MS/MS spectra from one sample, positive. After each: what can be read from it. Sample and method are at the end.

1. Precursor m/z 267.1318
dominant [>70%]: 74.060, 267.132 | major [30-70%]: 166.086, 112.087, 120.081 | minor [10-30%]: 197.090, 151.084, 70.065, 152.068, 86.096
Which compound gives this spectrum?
Low-mass fragments fit 112.087 C5H10N3+, 86.096 C5H12N+, 74.060 C3H8NO+, 70.065 C4H8N+. Commonly read as 70.065 (proline immonium), though other structures fit. Formula: undetermined. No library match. tR 2.7 min.

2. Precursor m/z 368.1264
dominant [>70%]: 106.065 [C7H8N+] | major [30-70%]: 174.058 [C7H12NO2S+], 175.086 [C10H11N2O+], 160.043 [C6H10NO2S+], 189.069, 307.111 [C15H19N2O3S+], 147.092 [C9H11N2+] | minor [10-30%]: 279.116 [C14H19N2O2S+], 151.087 [C8H11N2O+], 261.105 [C14H17N2OS+]
Which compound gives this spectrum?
[M+H]+ of C16H21N3O5S; a weak lead is CC1(C)SC(C(NC(=O)C(N)c2ccccc2)C(=O)O)NC1C(=O)O or something close to it. Likely class: Carboxylic acids and derivatives. (p = 0.60). tR 2.7 min.
Possible structures for C16H21N3O5S [M+H]+ (probability): CC1(C)SC(C(NC(=O)C(N)c2ccccc2)C(=O)O)NC1C(=O)O (0.60); something else (0.40)

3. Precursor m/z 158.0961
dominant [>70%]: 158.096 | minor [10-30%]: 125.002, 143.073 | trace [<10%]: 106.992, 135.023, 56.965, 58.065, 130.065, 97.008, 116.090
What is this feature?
Tentative composition C11H12N+. This spectrum alone may not be enough to confirm it. tR 2.7 min.

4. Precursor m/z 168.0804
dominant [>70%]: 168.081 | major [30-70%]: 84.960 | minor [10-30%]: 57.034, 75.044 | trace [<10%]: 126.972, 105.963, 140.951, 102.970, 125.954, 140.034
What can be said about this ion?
Ion formula C12H10N+; adduct and structure open. May be an in-source fragment. tR 2.7 min.

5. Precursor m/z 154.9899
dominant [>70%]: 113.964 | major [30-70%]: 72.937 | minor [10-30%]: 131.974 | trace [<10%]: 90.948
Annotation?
Reads as inorganic or metal-containing ion. (p = 0.80). tR 2.7 min.

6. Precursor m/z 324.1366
dominant [>70%]: 106.065 [C7H8N+ (piece *C(N)c1ccccc1)], 175.087 [C10H11N2O+] | major [30-70%]: 174.058 [C7H12NO2S+ (piece *CC1NC(C(=O)O)C(C)(C)S1)], 307.111 [C15H19N2O3S+], 189.069 [C7H13N2O2S+ (piece *NCC1NC(C(=O)O)C(C)(C)S1)], 160.043 [C6H10NO2S+ (piece *C1NC(C(=O)O)C(C)(C)S1)], 279.116 [C14H19N2O2S+], 147.092 [C9H11N2+] | minor [10-30%]: 151.087 [C8H11N2O+ (piece *NC(=O)C(N)c1ccccc1)], 324.136 [C15H22N3O3S+ (precursor)]
Identity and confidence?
Likely CC1(C)SC(CNC(=O)C(N)c2ccccc2)NC1C(=O)O (C15H21N3O3S, [M+H]+). Likely class: Carboxylic acids and derivatives. (p = 0.71). tR 2.7 min.
Possible structures for C15H21N3O3S [M+H]+ (probability): CC1(C)SC(CNC(=O)C(N)c2ccccc2)NC1C(=O)O (0.71); something else (0.29)

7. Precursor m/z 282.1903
dominant [>70%]: 120.081 [C8H10N+], 86.096 [C5H12N+] | major [30-70%]: 70.065 [C4H8N+], 84.081 [C5H10N+], 166.134, 116.071 [C5H10NO2+], 145.086 [C7H13O3+] | minor [10-30%]: 129.102, 89.060 [C4H9O2+], 72.081 [C4H10N+]
Which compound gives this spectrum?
Tentative composition C12H28NO6+. (p = 0.55). tR 2.7 min.

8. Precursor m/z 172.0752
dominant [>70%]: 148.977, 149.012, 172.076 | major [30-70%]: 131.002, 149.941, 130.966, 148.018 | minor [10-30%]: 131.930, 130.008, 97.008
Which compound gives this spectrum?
Ion formula C11H10NO+; adduct and structure open. May be an in-source fragment. Much of the strong signal is not assigned to this ion. tR 2.7 min.

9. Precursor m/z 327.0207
dominant [>70%]: 261.007 | major [30-70%]: 233.013 [C9H5N4O2S+] | minor [10-30%]: 309.011 [C11H9N4O3S2+] | trace [<10%]: 70.065, 262.015, 280.008
Identity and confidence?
Tentatively Hirudonucleodisulfide b, CSc1c(C(O)CO)sc2nc3[nH]c(=O)[nH]c(=O)c3nc12 (C11H10N4O4S2, [M+H]+). Likely class: Pteridines and derivatives. (p = 0.69). tR 2.7 min.
Possible structures for C11H10N4O4S2 [M+H]+ (probability): Hirudonucleodisulfide b, CSc1c(C(O)CO)sc2nc3[nH]c(=O)[nH]c(=O)c3nc12 (0.69); something else (0.31)

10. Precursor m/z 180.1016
dominant [>70%]: 134.096 [C9H12N+] | minor [10-30%]: 117.070 [C9H9+], 91.054 [C7H7+ benzyl/tropylium] | trace [<10%]: 180.102 [C10H14NO2+ (precursor)], 56.965, 97.991
Annotation?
Likely Homophenylalanine, NC(CCc1ccccc1)C(=O)O (C10H13NO2, [M+H]+). Likely class: Carboxylic acids and derivatives. (p = 0.80). tR 2.8 min.
Possible structures for C10H13NO2 [M+H]+ (probability): Homophenylalanine, NC(CCc1ccccc1)C(=O)O (0.80); something else (0.20)

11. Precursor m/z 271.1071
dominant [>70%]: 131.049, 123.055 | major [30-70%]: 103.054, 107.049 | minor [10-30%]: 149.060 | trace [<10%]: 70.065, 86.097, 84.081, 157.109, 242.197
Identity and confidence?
Candidate ion formulas, none certain: C15H15N2O3+, score 0.82. The first would be C15H14N2O3 as [M+H]+. If C15H15N2O3+: peaks explained: 149.060 C9H9O2+, 131.049 C9H7O+, 123.055 C6H7N2O+, 107.049 C7H7O+, 103.054 C8H7+, 84.081 C5H10N+, 70.065 C4H8N+. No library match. tR 2.8 min.

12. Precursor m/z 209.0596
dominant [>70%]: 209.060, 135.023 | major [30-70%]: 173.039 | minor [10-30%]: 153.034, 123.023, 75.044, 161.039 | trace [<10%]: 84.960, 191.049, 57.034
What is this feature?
Tentative composition C14H9O2+. (p = 0.73). tR 2.8 min.

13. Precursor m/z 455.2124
dominant [>70%]: 223.071 [C10H11N2O4+] | major [30-70%]: 116.071 [C5H10NO2+] | minor [10-30%]: 195.076 [C9H11N2O3+], 294.144 [C14H20N3O4+] | trace [<10%]: 70.065 [C4H8N+], 322.139 [C15H20N3O5+], 72.081 [C4H10N+], 232.144
What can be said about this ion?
Tentative composition C20H31N4O8+. Another ion of the same compound would help confirm this. (p = 0.58). tR 2.8 min.

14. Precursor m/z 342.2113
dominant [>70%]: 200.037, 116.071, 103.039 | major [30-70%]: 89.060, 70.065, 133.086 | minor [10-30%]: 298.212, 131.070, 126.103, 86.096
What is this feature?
Low-mass fragments fit 133.086 C6H13O3+, 131.070 C6H11O3+, 126.103 C6H12N3+, 116.071 C5H10NO2+, 103.039 C4H7O3+, 89.060 C4H9O2+, 86.096 C5H12N+, 70.065 C4H8N+. Commonly read as 133.086 (polyethylene glycol unit), 89.060 (polyethylene glycol unit), 86.096 (leucine or isoleucine immonium), though other structures fit. Formula: undetermined. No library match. tR 2.8 min.

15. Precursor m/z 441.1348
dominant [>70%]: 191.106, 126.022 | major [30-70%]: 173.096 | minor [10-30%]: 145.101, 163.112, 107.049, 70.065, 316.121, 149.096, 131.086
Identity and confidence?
Low-mass fragments fit 163.112 C11H15O+, 149.096 C10H13O+, 145.101 C11H13+, 131.086 C10H11+, 107.049 C7H7O+, 70.065 C4H8N+. Formula: undetermined. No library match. tR 2.8 min.

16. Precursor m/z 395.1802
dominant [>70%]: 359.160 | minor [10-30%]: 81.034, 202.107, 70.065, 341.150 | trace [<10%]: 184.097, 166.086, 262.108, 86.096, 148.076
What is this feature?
Neutral losses: 2 H2O to 359.160, 3 H2O to 341.150. Low-mass fragments fit 166.086 C9H12NO2+, 81.034 C5H5O+, 70.065 C4H8N+. Candidate ion formulas, none certain: C19H27N2O7+, score 0.48. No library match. tR 2.8 min.

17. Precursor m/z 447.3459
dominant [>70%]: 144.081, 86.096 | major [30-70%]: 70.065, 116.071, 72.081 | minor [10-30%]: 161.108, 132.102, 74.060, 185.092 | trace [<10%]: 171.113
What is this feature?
Low-mass fragments fit 171.113 C8H15N2O2+, 161.108 C10H13N2+, 144.081 C10H10N+, 132.102 C6H14NO2+, 116.071 C5H10NO2+, 86.096 C5H12N+, 74.060 C3H8NO+, 72.081 C4H10N+, 70.065 C4H8N+. Commonly read as 86.096 (leucine or isoleucine immonium), 70.065 (proline immonium), though other structures fit. Formula: undetermined. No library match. tR 2.8 min.

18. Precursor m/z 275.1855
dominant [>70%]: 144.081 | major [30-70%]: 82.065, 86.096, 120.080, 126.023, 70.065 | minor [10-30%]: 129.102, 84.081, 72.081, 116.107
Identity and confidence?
Low-mass fragments fit 144.081 C10H10N+, 129.102 C6H13N2O+, 120.080 C8H10N+, 116.107 C6H14NO+, 86.096 C5H12N+, 84.081 C5H10N+, 82.065 C5H8N+, 72.081 C4H10N+, 70.065 C4H8N+. Commonly read as 120.080 (phenylalanine immonium), 86.096 (leucine or isoleucine immonium), 84.081 (lysine or pipecolate immonium), though other structures fit. Candidate ion formulas, none certain: C15H23N4O+, score 0.15. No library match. tR 2.9 min.

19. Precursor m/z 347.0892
dominant [>70%]: 190.032 [C10H8NOS+] | major [30-70%]: 208.043 [C10H10NO2S+], 283.094, 226.053 [C10H12NO3S+], 86.096 [C5H12N+] | minor [10-30%]: 329.080 [C13H17N2O6S+], 70.065 [C4H8N+], 287.142, 311.070 [C13H15N2O5S+], 72.081 [C4H10N+]
Best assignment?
Ion C13H19N2O7S+, likely [M+H]+ of C13H18N2O7S; structure open. (p = 0.70). tR 2.9 min.

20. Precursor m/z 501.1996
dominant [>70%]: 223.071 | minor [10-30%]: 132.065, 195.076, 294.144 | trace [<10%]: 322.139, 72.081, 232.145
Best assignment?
Low-mass fragments fit 132.065 C5H10NO3+, 72.081 C4H10N+. Candidate ion formulas, none certain: C21H33N4O8S+, score 0.37. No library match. tR 2.9 min.

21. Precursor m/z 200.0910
dominant [>70%]: 138.091 [C8H12NO+] | minor [10-30%]: 165.055 [C9H9O3+], 182.081 [C9H12NO3+], 128.951, 141.055 [C7H9O3+], 182.117, 146.961, 125.002 | trace [<10%]: 140.071 [C7H10NO2+], 136.076 [C8H10NO+]
Identity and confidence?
Ion formula C9H14NO4+; adduct and structure open. This scan alone may not settle the call. (p = 0.94). tR 2.9 min.

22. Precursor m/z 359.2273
dominant [>70%]: 86.096 [C5H12N+], 182.129 [C9H16N3O+], 183.113 [C9H15N2O2+], 132.102 [C6H14NO2+] | major [30-70%]: 72.081 [C4H10N+], 200.139 [C9H18N3O2+], 210.124 [C10H16N3O2+] | minor [10-30%]: 341.217 [C16H29N4O4+], 70.065 [C4H8N+], 196.145 [C10H18N3O+]
Annotation?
[M+H]+ of C16H30N4O5; a weak lead is Gln-Val-Leu, CC(C)CC(NC(=O)C(NC(=O)C(N)CCC(N)=O)C(C)C)C(=O)O or something close to it. (p = 0.51). tR 2.9 min.
Possible structures for C16H30N4O5 [M+H]+ (probability): Gln-Val-Leu, CC(C)CC(NC(=O)C(NC(=O)C(N)CCC(N)=O)C(C)C)C(=O)O (0.33); Gln-Val-Ile, CCC(C)C(NC(=O)C(NC(=O)C(N)CCC(N)=O)C(C)C)C(=O)O (0.12); something else (0.55)

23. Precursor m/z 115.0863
dominant [>70%]: 115.087 [C5H11N2O+ (precursor)] | minor [10-30%]: 58.065 [C3H8N+], 87.092 [C4H11N2+] | trace [<10%]: 56.050 [C3H6N+]
Best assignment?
Tentatively 1,3-Dimethyl-2-imidazolidinone, CN1CCN(C)C1=O (C5H10N2O, [M+H]+). (p = 0.68). tR 2.9 min.
Possible structures for C5H10N2O [M+H]+ (probability): 1,3-Dimethyl-2-imidazolidinone, CN1CCN(C)C1=O (0.68); 1-methylpiperazin-2-one, CN1CCNCC1=O (0.07); something else (0.25)

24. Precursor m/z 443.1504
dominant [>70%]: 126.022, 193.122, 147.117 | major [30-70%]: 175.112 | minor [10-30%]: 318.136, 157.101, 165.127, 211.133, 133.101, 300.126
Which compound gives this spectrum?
Low-mass fragments fit 165.127 C11H17O+, 157.101 C12H13+, 147.117 C11H15+, 133.101 C10H13+. Formula: undetermined. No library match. tR 2.9 min.

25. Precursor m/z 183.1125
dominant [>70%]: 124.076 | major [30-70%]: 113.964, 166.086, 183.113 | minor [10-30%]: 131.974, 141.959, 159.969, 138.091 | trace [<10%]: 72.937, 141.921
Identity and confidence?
Neutral losses: NH3 to 166.086, CH3NO to 138.091. Low-mass fragments fit 166.086 C9H12NO2+, 138.091 C8H12NO+, 124.076 C7H10NO+. Formula: undetermined. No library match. tR 2.9 min.

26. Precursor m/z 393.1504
dominant [>70%]: 300.109 [C14H14N5O3+], 216.088 [C10H10N5O+] | minor [10-30%]: 240.088 [C12H10N5O+] | trace [<10%]: 204.088 [C9H10N5O+], 230.103 [C11H12N5O+], 246.098 [C11H12N5O2+], 268.083 [C13H10N5O2+], 258.099 [C12H12N5O2+], 272.114 [C13H14N5O2+], 393.152 [C16H21N6O6+ (precursor)]
Identity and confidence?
Tentatively COC(=O)NC(C(=O)OC)C(O)Cc1c(C)nc2n(C)c3nc[nH]c3c(=O)n12 (C16H20N6O6, [M+H]+). Likely class: Carboxylic acids and derivatives. (p = 0.67). tR 2.9 min.
Possible structures for C16H20N6O6 [M+H]+ (probability): COC(=O)NC(C(=O)OC)C(O)Cc1c(C)nc2n(C)c3nc[nH]c3c(=O)n12 (0.67); COC(=O)NC(CC(O)c1c(C)nc2n(C)c3nc[nH]c3c(=O)n12)C(=O)OC (in silico) (0.03); something else (0.30)

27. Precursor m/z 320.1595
dominant [>70%]: 70.065 [C4H8N+] | major [30-70%]: 217.133 [C13H17N2O+] | minor [10-30%]: 120.081 [C8H10N+], 223.107 [C11H15N2O3+] | trace [<10%]: 238.155 [C12H20N3O2+], 116.071, 159.113, 160.117, 245.128
Best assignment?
Likely Pro-Phe-Gly, O=C(O)CNC(=O)C(Cc1ccccc1)NC(=O)C1CCCN1 or a close isomer (C16H21N3O4, [M+H]+). (p = 0.77). tR 3.0 min.
Possible structures for C16H21N3O4 [M+H]+ (probability): Pro-Phe-Gly, O=C(O)CNC(=O)C(Cc1ccccc1)NC(=O)C1CCCN1 (0.77); something else (0.23)

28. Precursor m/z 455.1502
dominant [>70%]: 205.122 [C13H17O2+] | major [30-70%]: 126.022, 177.127 [C12H17O+] | minor [10-30%]: 234.079, 187.112 [C13H15O+], 159.117 [C12H15+], 330.137 | trace [<10%]: 70.065, 312.126, 163.111 [C11H15O+]
Which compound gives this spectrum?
Ion C19H28NaO11+, likely [M+Na]+ of C19H28O11; structure open. This scan alone may not settle the call. (p = 0.87). tR 3.0 min.
Possible structures for C19H28O11 [M+Na]+ (probability): Cc1ccc(OC2OC(CO)C(O)C(O)C2OC2OC(CO)C(O)C(O)C2O)cc1 (in silico) (0.09); OCC1OC(OC2C(CO)OC(OCc3ccccc3)C(O)C2O)C(O)C(O)C1O (0.04); something else (0.87)

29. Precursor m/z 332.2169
dominant [>70%]: 173.128 [C8H17N2O2+] | major [30-70%]: 72.081 [C4H10N+] | minor [10-30%]: 201.123 [C9H17N2O3+], 233.149 [C10H21N2O4+], 128.107 [C7H14NO+], 86.096 [C5H12N+] | trace [<10%]: 228.159 [C12H22NO3+], 74.060 [C3H8NO+], 187.144 [C9H19N2O2+], 86.060 [C4H8NO+]
Best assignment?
Ion C15H30N3O5+, likely [M+H]+ of C15H29N3O5; structure open. (p = 0.96). tR 3.0 min.
Possible structures for C15H29N3O5 [M+H]+ (probability): Thr-Val-Leu, CC(C)CC(NC(=O)C(NC(=O)C(N)C(C)O)C(C)C)C(=O)O (0.20); Thr-Val-Ile, CCC(C)C(NC(=O)C(NC(=O)C(N)C(C)O)C(C)C)C(=O)O (0.14); something else (0.66)

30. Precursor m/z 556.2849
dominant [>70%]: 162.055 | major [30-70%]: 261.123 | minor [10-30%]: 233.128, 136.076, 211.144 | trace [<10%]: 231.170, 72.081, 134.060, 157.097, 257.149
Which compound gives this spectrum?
Low-mass fragments fit 157.097 C7H13N2O2+, 136.076 C8H10NO+, 72.081 C4H10N+. Candidate ion formulas, none certain: C26H42N3O10+, score 0.16. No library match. tR 3.0 min.

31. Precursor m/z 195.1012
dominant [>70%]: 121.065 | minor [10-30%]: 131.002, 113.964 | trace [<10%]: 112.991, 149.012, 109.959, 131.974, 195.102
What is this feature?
Low-mass fragments fit 121.065 C8H9O+. Candidate ion formulas, none certain: C11H15O3+, score 0.27. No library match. tR 3.0 min.

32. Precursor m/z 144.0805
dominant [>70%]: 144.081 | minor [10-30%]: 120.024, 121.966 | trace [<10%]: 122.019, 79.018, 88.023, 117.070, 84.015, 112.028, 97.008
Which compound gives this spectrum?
Tentative composition C10H10N+. May be an in-source fragment. tR 3.0 min.

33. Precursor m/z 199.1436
dominant [>70%]: 72.081 [C4H10N+], 199.144 [C10H19N2O2+ (precursor)] | major [30-70%]: 125.003, 158.003 | minor [10-30%]: 154.123 [C9H16NO+], 126.128 [C8H16N+], 106.992, 171.149 [C9H19N2O+], 100.076 [C5H10NO+], 74.096 [C4H12N+]
Annotation?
Tentative composition C10H19N2O2+. May be an in-source fragment. (p = 0.78). tR 3.0 min.

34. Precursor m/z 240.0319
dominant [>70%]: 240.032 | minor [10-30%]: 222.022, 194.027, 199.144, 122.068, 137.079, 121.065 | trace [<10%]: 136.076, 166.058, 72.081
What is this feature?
Tentative composition C10H10NO4S+. tR 3.0 min.

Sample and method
Sample origin: Panthera tigris
Acquired on: Q Exactive
Extract: 50% methanol
Material: feces
Method: LC-MS/MS, Q Exactive, DDA
Dataset: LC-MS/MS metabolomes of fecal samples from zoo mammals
